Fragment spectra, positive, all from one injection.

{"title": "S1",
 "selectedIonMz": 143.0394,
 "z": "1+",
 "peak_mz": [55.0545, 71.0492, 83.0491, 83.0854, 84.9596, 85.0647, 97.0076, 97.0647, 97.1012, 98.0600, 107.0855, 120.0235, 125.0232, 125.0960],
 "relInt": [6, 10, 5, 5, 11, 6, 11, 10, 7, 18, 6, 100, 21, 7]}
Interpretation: Fragments with one fitting formula: 98.0600 C5H8NO+, 97.0647 C6H9O+, 83.0491 C5H7O+, 71.0492 C4H7O+. RT = 2.1 min

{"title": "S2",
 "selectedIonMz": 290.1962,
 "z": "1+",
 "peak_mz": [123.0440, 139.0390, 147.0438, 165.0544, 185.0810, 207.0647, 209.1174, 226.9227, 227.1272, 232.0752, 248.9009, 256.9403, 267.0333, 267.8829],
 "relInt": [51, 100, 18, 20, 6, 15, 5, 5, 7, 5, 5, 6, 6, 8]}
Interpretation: Ion formula probably C14H28NO5+. This scan alone may not settle the call. RT = 2.1 min

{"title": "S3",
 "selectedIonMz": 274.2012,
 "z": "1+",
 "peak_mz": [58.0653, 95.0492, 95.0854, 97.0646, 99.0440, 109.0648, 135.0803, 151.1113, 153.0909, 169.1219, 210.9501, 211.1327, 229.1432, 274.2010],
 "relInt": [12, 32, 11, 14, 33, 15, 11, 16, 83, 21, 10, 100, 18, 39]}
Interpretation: Fragments: 211.1327 C12H19O3+, 99.0440 C5H7O2+, 95.0492 C6H7O+. Ion C14H28NO4+, likely [M+NH4]+ of C14H24O4; structure open. RT = 2.1 min

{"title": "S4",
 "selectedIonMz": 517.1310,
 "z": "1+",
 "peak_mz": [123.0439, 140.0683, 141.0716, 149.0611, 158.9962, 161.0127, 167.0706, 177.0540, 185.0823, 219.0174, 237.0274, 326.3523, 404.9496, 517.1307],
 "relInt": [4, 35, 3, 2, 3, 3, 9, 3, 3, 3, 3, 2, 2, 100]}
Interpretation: Ion formula probably C23H26NaO12+. This scan alone may not settle the call. RT = 2.1 min

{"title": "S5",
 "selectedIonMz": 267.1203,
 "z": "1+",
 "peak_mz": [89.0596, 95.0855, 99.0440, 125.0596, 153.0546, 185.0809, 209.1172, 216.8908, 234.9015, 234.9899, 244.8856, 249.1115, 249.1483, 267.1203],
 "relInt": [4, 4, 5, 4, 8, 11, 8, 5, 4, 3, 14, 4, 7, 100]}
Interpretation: Ion C12H20NaO5+, likely [M+Na]+ of C12H20O5; structure open. This scan alone may not settle the call. RT = 2.1 min

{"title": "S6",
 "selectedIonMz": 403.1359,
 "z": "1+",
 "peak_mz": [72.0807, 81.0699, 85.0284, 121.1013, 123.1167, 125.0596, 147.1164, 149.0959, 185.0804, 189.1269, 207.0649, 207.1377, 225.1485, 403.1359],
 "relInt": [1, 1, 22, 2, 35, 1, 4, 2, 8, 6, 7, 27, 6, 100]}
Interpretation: Ion formula probably C19H24NaO8+. This scan alone may not settle the call. RT = 2.2 min

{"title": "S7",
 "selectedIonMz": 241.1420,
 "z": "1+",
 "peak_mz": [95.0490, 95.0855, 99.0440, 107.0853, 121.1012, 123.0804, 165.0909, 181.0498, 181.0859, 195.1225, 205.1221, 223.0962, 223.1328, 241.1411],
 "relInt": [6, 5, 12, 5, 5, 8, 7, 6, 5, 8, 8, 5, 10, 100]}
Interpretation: Mass differences fit 2 H2O to 205.1221. Fragments with one fitting formula: 123.0804 C8H11O+, 121.1012 C9H13+, 107.0853 C8H11+, 99.0440 C5H7O2+, 95.0855 C7H11+, 95.0490 C6H7O+. RT = 2.2 min

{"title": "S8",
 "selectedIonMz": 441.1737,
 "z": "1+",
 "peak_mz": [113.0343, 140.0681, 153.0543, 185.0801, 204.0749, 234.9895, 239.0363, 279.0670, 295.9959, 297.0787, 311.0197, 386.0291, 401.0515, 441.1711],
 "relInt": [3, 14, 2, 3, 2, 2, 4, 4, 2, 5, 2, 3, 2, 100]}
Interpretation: Ion formula C19H30NaO10+; adduct and structure open. RT = 2.2 min

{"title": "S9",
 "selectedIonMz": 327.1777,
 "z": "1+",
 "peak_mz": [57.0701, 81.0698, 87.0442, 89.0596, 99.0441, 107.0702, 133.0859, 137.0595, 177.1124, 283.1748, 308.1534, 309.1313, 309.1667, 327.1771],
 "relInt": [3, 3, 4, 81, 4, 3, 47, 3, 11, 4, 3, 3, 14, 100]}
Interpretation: Candidate ion formulas, none certain: C15H28NaO6+ 0.19. Mass differences fit H2O to 309.1667. Fragments with one fitting formula: 133.0859 C6H13O3+, 89.0596 C4H9O2+. RT = 2.2 min

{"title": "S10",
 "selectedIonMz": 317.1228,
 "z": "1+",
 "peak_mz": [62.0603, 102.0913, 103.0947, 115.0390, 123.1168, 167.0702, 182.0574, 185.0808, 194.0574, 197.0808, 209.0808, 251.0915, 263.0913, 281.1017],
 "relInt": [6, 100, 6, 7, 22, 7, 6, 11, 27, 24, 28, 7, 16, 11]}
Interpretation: Main product ions: 209.0808 C11H13O4+, 197.0808 C10H13O4+. Ion C14H21O8+, likely [M+H]+ of C14H20O8; structure open. RT = 2.2 min

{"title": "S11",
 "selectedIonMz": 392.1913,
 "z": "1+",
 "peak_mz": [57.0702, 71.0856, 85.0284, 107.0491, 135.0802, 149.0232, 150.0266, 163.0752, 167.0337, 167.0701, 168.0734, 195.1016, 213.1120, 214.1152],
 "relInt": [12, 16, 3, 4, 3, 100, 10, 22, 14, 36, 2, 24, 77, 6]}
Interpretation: Peaks explained: 213.1120 C11H17O4+, 195.1016 C11H15O3+, 167.0701 C9H11O3+, 149.0232 C8H5O3+. [M+NH4]+ of C17H26O9; a weak lead is Dihydrosyringin, COc1cc(CCCO)cc(OC)c1OC1OC(CO)C(O)C(O)C1O or something close to it. RT = 2.2 min.
Structure candidates for C17H26O9 [M+NH4]+, most likely first: Dihydrosyringin, COc1cc(CCCO)cc(OC)c1OC1OC(CO)C(O)C(O)C1O: 34%; not listed: 66%

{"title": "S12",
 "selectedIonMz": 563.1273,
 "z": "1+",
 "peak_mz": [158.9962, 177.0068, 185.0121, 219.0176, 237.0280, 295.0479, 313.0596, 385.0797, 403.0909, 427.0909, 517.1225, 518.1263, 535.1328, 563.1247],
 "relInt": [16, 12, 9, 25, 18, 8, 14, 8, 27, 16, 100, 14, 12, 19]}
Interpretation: Mass differences fit CO to 535.1328, CH2O2 to 517.1225. RT = 2.3 min

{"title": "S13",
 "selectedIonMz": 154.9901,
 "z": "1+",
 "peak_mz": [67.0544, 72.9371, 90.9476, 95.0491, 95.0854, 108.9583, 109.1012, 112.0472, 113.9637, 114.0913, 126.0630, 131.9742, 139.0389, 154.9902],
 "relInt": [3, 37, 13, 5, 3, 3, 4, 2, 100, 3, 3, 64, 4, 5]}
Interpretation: Likely inorganic or metal-containing ion. RT = 2.3 min

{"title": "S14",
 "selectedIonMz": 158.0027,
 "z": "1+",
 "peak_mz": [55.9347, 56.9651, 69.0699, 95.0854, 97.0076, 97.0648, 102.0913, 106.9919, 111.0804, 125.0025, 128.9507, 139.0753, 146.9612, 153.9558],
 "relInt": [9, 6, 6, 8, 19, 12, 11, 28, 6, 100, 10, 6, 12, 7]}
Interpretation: Unknown. RT = 2.3 min

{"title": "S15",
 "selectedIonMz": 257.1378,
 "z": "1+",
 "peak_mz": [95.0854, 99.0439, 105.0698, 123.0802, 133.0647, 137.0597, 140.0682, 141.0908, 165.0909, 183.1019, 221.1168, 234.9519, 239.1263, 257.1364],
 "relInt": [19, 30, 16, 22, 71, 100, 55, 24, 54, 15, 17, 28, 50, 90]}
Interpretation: Mass differences fit H2O to 239.1263, 2 H2O to 221.1168, C6H10O5 to 95.0854. Fragments with one fitting formula: 141.0908 C8H13O2+, 123.0802 C8H11O+, 105.0698 C8H9+, 99.0439 C5H7O2+, 95.0854 C7H11+. RT = 2.3 min

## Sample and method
Source given for the study: built environment
MS platform: Q Exactive
Method: C18 positive ESI Q Exactive Plus
Material: linoleum surface swab
Extract: 50% ethanol
Surface location: elevatorFloor
Setting: office building
Study: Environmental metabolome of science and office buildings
